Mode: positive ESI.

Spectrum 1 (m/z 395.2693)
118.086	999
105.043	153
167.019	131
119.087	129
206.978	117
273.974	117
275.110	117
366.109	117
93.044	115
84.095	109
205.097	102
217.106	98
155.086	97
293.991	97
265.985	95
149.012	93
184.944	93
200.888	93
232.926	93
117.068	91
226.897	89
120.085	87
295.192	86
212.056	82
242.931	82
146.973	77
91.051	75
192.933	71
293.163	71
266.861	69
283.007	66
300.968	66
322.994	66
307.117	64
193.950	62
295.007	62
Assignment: Tentative composition C25H35N2O2+. Observed at 5.0 min.
Peak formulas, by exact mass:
91.051 C2H7N2O2+
93.044 C5H5N2+
105.043 C6H5N2+
118.086 C5H12NO2+
155.086 C12H11+
205.097 C11H13N2O2+
293.163 C19H21N2O+

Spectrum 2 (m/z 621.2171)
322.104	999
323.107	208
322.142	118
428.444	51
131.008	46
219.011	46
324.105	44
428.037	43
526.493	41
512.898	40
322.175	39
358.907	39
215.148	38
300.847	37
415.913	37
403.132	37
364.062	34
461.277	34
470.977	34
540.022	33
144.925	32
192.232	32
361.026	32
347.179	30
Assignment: Tentative composition C34H34N2NaO8+. Another ion of the same compound would help confirm this. Observed at 5.5 min.
Peak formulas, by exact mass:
131.008 C3H3N2O4+
219.011 C5H8NaO8+

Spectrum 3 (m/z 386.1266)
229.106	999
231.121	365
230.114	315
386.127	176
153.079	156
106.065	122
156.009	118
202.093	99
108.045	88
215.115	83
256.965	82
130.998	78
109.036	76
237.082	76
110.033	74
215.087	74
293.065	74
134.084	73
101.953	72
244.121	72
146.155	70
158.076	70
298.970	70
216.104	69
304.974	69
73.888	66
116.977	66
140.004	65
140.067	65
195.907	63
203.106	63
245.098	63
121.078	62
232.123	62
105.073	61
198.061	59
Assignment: Ion C18H20N5O3S+, likely [M+H]+ of C18H19N5O3S; structure open. This scan alone may not settle the call. Observed at 5.8 min.
Peak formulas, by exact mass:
105.073 C5H13S+
106.065 C7H8N+
108.045 C6H6NO+
110.033 C4H4N3O+
121.078 C4H13N2S+
198.061 C6H8N5O3+
202.093 C6H12N5O3+
203.106 C13H15O2+
215.087 C14H15S+
215.115 C8H15N4O3+
229.106 C12H13N4O+
231.121 C15H19S+
245.098 C15H17OS+
293.065 C15H9N4O3+ (C3H11NS lost)
386.127 precursor

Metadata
Species named by the depositors: Homo sapiens
Instrument: maXis
Preparation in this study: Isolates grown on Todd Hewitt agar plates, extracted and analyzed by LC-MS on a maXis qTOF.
Data set: CF Strains Todd Hewitt Agar
Tags: Cystic fibrosis, bacterial isolates
